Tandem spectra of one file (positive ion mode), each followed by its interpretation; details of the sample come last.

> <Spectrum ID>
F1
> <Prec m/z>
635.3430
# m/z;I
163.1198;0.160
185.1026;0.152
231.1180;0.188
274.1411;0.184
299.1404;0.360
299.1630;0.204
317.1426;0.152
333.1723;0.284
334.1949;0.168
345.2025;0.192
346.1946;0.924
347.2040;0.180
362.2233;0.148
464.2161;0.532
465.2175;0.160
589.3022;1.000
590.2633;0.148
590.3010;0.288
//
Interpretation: Neutral losses: C2H6O to 589.3022. RT 3.6 min.

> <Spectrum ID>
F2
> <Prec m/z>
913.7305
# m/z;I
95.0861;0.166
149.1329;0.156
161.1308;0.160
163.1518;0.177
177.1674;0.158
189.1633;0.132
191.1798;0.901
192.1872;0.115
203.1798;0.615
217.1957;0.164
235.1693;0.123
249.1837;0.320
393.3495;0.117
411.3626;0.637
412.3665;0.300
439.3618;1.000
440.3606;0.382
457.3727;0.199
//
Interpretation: Peaks explained: 411.3626 C29H47O+, 203.1798 C15H23+, 191.1798 C14H23+. Composition C60H97O6+; not identified further. Confidence 0.96. RT 6.3 min.

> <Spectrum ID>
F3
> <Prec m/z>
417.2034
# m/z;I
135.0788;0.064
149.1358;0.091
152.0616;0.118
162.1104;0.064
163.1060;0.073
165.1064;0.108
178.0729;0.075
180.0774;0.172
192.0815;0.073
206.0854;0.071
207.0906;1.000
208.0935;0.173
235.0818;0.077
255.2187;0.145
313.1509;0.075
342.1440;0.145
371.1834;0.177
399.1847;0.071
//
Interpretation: Fragments: 207.0906 C14H11N2+, 180.0774 C8H10N3O2+, 178.0729 C7H8N5O+. [M+H]+ of C23H24N6O2; best candidate, uncertain: CCCc1nc(CC)c(C(=O)O)n1Cc1ccc(-c2ccccc2-c2nn[nH]n2)cc1. Confidence 0.60. RT 3.4 min.
Structure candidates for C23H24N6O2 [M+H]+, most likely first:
  CCCc1nc(CC)c(C(=O)O)n1Cc1ccc(-c2ccccc2-c2nn[nH]n2)cc1: 60%
  something else: 40%

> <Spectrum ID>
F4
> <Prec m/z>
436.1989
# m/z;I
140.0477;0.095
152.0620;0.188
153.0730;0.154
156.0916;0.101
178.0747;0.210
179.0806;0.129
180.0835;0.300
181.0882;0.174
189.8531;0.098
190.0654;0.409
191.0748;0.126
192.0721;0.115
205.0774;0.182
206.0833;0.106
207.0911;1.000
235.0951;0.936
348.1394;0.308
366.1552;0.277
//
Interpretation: Unknown. RT 3.9 min.

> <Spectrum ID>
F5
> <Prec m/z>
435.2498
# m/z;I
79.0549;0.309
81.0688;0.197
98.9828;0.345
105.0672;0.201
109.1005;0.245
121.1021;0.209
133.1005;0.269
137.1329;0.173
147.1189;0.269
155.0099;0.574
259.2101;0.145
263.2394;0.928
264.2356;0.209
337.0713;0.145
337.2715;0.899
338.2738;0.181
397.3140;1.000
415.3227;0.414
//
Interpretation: Neutral losses: H3PO4 to 337.2715. Fragments: 337.2715 C21H37O3+, 155.0099 C3H8O5P+. Composition C21H40O7P+; not identified further. RT 4.9 min.

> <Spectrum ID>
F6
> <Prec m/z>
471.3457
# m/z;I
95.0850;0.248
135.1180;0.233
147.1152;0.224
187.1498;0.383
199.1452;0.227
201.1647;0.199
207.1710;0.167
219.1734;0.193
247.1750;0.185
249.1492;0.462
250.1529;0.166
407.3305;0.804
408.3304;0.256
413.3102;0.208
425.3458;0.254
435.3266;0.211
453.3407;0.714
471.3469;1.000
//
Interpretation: Neutral losses: CH2O2 + H2O to 407.3305. Composition C30H47O4+; not identified further. RT 5.2 min.

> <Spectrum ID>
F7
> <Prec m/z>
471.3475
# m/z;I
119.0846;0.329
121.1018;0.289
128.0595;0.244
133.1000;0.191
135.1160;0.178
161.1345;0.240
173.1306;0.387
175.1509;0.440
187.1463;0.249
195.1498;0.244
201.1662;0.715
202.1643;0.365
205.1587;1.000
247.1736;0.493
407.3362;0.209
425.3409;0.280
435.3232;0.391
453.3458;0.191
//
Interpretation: Neutral losses: CH2O2 to 425.3409. Composition C30H47O4+; not identified further. Some main peaks are unassigned, so the spectrum may be mixed. RT 4.1 min.

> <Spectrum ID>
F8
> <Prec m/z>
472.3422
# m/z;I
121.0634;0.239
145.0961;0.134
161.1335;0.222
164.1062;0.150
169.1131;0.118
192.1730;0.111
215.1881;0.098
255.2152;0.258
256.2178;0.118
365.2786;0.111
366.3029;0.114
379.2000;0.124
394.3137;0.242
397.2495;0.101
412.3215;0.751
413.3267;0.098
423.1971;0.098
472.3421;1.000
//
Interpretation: Neutral losses: C2H4O2 to 412.3215. Ion formula probably C29H46NO4+. A better scan would help confirm this. RT 4.7 min.

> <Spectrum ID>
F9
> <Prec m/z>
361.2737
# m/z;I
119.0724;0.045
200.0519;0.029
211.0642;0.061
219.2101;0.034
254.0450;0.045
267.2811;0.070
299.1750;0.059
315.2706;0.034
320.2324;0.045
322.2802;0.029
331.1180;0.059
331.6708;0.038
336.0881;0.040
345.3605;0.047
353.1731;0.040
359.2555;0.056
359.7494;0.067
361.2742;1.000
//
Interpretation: Ion formula probably C23H37O3+. RT 5.9 min.

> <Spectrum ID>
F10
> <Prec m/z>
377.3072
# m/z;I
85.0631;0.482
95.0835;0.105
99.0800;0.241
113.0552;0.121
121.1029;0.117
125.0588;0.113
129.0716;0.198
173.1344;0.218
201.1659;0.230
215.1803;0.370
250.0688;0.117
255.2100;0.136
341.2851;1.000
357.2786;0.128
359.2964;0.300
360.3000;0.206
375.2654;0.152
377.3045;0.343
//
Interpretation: Neutral losses: H2O to 359.2964, 2 H2O to 341.2851. Ion formula probably C24H41O3+. A better scan would help confirm this. RT 4.1 min.

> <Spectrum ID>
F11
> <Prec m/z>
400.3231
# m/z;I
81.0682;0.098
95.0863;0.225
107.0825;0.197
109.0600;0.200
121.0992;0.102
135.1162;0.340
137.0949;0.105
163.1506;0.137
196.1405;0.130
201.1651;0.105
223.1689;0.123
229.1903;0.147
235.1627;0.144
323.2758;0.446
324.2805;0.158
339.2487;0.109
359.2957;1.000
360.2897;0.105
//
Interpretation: Ion formula probably C26H42NO2+. A better scan would help confirm this. Confidence 0.72. RT 5.1 min.

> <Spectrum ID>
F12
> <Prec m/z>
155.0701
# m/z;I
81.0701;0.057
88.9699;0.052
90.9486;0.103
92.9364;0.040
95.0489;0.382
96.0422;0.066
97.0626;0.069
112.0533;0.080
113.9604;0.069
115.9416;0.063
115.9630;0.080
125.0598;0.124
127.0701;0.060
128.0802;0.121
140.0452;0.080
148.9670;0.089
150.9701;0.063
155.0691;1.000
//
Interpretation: Neutral losses: CH2O to 125.0598, C2H4O2 to 95.0489, C2H2O3 to 81.0701. Likely formula C8H10O3 ([M+H]+, ion C8H11O3+). RT 4.5 min.

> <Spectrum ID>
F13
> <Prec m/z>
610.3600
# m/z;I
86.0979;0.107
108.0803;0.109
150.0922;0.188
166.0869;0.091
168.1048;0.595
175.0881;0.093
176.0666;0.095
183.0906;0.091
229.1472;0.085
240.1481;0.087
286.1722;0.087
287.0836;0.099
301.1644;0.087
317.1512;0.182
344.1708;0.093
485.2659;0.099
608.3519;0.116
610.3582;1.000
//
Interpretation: Likely formula C33H47N5O6 ([M+H]+, ion C33H48N5O6+). A better scan would help confirm this. Confidence 0.73. RT 2.9 min.

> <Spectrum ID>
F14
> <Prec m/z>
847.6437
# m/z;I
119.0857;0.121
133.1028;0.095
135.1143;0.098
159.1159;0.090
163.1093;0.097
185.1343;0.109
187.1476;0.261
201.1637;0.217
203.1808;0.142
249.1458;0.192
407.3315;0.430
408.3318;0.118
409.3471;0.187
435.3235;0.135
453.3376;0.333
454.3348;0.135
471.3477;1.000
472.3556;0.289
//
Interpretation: Fragments with one fitting formula: 159.1159 C12H15+, 119.0857 C9H11+. RT 5.2 min.

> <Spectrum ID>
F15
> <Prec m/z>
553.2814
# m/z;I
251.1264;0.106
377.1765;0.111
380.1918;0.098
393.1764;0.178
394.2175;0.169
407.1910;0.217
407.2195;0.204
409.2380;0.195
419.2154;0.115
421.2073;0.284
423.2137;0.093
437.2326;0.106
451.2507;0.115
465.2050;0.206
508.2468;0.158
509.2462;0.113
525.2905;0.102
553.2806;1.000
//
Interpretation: Not annotated. RT 5.4 min.

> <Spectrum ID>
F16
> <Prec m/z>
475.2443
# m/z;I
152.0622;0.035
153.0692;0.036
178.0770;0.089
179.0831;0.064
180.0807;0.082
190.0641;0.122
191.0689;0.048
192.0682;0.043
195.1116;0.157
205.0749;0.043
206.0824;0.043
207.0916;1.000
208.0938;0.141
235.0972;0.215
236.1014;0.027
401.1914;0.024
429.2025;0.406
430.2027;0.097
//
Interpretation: Neutral losses: C2H6O to 429.2025. Likely formula C26H30N6O3 ([M+H]+, ion C26H31N6O3+). Confidence 0.95. RT 3.0 min.
Structure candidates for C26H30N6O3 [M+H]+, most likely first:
  CCCc1nc(C(C)(C)O)c(C(=O)OCC)n1Cc1ccc(-c2ccccc2-c2nn[nH]n2)cc1: 24%
  something else: 76%

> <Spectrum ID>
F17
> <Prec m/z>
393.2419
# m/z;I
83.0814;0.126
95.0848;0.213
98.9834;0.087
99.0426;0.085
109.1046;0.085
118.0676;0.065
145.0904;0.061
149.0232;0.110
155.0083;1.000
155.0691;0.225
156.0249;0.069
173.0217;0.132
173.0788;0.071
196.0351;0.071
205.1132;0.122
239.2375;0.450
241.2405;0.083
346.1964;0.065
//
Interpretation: Ion formula probably C19H38O6P+. A better scan would help confirm this. Confidence 0.69. RT 5.2 min.
Structure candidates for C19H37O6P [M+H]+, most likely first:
  CPA(16:0/0:0), CCCCCCCCCCCCCCCC(=O)OCC1COP(=O)(O)O1: 24%
  something else: 76%

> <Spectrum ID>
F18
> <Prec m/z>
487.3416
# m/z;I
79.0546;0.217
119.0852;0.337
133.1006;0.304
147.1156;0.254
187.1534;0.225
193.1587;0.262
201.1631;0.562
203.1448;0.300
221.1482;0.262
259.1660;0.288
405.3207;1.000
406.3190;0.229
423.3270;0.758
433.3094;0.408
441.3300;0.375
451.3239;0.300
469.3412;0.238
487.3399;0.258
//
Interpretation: Neutral losses: 3 H2O to 433.3094, CH2O2 + H2O to 423.3270. Fragment formulas: 433.3094 C30H41O2+, 423.3270 C29H43O2+, 201.1631 C15H21+, 119.0852 C9H11+. Composition C30H47O5+; not identified further. RT 4.5 min.

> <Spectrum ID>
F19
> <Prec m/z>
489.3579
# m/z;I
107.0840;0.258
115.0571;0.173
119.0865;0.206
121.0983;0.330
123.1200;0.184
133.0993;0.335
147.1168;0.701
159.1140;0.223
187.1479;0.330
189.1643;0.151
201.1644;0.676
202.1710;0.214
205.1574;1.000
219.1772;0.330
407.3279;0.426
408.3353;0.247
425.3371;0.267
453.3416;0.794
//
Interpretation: Composition C30H49O5+; not identified further. RT 4.0 min.

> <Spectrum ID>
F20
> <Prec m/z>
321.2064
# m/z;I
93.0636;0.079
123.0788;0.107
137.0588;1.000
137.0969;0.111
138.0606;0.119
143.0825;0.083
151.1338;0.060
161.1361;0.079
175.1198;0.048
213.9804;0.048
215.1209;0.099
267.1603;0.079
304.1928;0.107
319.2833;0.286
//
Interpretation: Ion formula probably C19H29O4+. Confidence 0.65. RT 3.8 min.
Structure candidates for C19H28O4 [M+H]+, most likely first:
  Gingerdione, CCCCCCCC(=O)CC(=O)CCc1ccc(O)c(OC)c1: 13%
  something else: 87%

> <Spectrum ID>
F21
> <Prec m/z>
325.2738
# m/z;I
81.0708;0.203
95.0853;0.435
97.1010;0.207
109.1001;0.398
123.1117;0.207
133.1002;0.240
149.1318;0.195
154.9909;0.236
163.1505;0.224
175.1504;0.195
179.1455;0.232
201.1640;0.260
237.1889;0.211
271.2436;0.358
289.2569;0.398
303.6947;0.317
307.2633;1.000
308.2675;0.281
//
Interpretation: Neutral losses: H2O to 307.2633. Composition C20H37O3+; not identified further. Some main peaks are unassigned, so the spectrum may be mixed. RT 5.0 min.

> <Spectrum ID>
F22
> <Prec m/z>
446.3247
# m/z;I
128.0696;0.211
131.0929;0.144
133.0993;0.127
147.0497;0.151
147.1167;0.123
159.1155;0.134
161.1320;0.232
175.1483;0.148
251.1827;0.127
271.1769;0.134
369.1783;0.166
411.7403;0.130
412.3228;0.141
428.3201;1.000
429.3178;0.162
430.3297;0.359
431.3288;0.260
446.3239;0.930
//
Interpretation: Ion formula probably C27H44NO4+. RT 3.0 min.

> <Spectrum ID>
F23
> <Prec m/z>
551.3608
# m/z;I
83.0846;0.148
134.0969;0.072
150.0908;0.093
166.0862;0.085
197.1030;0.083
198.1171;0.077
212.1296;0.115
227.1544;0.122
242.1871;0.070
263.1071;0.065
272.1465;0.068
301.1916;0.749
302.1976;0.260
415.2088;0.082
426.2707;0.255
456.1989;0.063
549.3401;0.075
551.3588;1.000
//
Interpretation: Fragments with one fitting formula: 134.0969 C9H12N+, 83.0846 C6H11+. RT 3.1 min.

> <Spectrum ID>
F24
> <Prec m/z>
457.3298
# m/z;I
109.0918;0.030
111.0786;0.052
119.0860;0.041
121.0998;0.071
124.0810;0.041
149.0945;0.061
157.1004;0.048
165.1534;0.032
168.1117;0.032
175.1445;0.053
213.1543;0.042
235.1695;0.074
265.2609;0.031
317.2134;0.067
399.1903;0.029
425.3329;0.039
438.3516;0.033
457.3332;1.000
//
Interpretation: Fragments: 235.1695 C15H23O2+, 157.1004 C12H13+, 119.0860 C9H11+. Composition C29H45O4+; not identified further. RT 4.9 min.

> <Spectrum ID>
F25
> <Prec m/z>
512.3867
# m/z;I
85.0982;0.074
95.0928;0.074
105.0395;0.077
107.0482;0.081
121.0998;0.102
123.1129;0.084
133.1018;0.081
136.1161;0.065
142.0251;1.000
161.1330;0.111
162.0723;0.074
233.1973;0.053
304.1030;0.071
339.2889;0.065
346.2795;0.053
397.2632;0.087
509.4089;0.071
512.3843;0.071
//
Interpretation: Likely formula C29H54NO4P ([M+H]+, ion C29H55NO4P+). Likely class: Steroids and steroid derivatives. A better scan would help confirm this. Confidence 0.76. RT 6.6 min.
Structure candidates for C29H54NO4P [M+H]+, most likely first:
  CC(C)CCCC(C)C1CCC2C3CCC4CC(OP(=O)(O)OCCN)CCC4(C)C3CCC12C (in silico): 12%
  something else: 88%

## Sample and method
Source: Homo sapiens
Instrument: maXis
Method: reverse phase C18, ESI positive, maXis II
Material: feces
Clinical group: healthy
Extract: methanol-water (1:1)
Project: twin study
Repository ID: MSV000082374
